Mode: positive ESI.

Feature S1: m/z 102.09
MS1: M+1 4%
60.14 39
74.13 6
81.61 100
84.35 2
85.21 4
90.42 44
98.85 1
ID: Best ion formula, uncertain: C5H12NO+. This scan alone may not settle the call. Elutes at 25.6 min. CE 35.

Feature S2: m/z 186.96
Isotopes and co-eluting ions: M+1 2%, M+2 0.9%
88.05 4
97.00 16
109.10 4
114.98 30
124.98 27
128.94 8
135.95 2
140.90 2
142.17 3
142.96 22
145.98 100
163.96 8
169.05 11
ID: Likely inorganic or metal-containing ion. Estimated probability 0.65. Elutes at 24.6 min. CE 35.

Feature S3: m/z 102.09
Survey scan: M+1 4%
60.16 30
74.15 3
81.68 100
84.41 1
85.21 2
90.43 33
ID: Best ion formula, uncertain: C5H12NO+. This scan alone may not settle the call. Elutes at 26.2 min. CE 35.

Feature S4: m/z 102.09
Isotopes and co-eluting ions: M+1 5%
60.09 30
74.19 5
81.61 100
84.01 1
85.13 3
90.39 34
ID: Best ion formula, uncertain: C5H12NO+. This scan alone may not settle the call. Elutes at 25.2 min. CE 35.

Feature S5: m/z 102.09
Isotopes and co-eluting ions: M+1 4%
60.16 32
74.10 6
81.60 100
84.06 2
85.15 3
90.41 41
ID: Best ion formula, uncertain: C5H12NO+. This scan alone may not settle the call. Elutes at 25.6 min. CE 35.

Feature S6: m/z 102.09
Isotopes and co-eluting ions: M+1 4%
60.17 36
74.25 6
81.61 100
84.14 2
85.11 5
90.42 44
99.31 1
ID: Best ion formula, uncertain: C5H12NO+. This scan alone may not settle the call. Elutes at 25.8 min. CE 35.

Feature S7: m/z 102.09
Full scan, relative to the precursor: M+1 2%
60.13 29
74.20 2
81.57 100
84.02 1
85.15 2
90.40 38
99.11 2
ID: Best ion formula, uncertain: C5H12NO+. This scan alone may not settle the call. Elutes at 25.3 min. CE 35.

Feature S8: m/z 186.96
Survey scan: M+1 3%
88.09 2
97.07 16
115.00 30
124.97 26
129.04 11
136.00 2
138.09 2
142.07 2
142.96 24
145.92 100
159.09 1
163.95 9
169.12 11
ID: Likely inorganic or metal-containing ion. This scan alone may not settle the call. Estimated probability 0.78. Elutes at 25.1 min. CE 35.

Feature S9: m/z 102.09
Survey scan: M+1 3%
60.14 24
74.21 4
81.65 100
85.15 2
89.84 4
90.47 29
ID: Best ion formula, uncertain: C5H12NO+. This scan alone may not settle the call. Elutes at 26.2 min. CE 35.

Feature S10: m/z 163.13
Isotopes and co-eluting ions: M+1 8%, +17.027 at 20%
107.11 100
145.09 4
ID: Composition C8H19O3+; not identified further. This scan alone may not settle the call. Elutes at 26.1 min. CE 35.

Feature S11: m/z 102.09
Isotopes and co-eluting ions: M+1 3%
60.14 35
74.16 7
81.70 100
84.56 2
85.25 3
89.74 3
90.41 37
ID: Best ion formula, uncertain: C5H12NO+. This scan alone may not settle the call. Elutes at 25.7 min. CE 35.

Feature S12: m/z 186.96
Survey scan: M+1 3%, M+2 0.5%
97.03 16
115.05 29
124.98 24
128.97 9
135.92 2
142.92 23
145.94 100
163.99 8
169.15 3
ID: Likely inorganic or metal-containing ion. This scan alone may not settle the call. Estimated probability 0.78. Elutes at 26.1 min. CE 35.

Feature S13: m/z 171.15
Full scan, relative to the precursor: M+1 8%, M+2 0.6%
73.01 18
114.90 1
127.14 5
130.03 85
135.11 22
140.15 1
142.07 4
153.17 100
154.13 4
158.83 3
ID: Best ion formula, uncertain: C9H19N2O+. This scan alone may not settle the call. Elutes at 25.7 min. CE 35.

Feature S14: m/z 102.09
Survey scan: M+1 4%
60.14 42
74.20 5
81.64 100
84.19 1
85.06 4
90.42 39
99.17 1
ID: Best ion formula, uncertain: C5H12NO+. This scan alone may not settle the call. Elutes at 25.7 min. CE 35.

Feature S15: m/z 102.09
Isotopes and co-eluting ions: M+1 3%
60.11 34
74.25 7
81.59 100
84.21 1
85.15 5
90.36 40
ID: Best ion formula, uncertain: C5H12NO+. This scan alone may not settle the call. Elutes at 25.3 min. CE 35.

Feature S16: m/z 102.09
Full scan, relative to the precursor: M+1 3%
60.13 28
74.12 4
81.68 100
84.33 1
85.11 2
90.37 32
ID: Best ion formula, uncertain: C5H12NO+. This scan alone may not settle the call. Elutes at 25.8 min. CE 35.

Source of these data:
Listed for the study as a whole: Physcomitrium patens, blank sample
Mass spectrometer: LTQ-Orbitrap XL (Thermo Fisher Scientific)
Sample: treatment: control; tissue: gametophore; organism: Physcomitrium patens; strain: Gransden
Study: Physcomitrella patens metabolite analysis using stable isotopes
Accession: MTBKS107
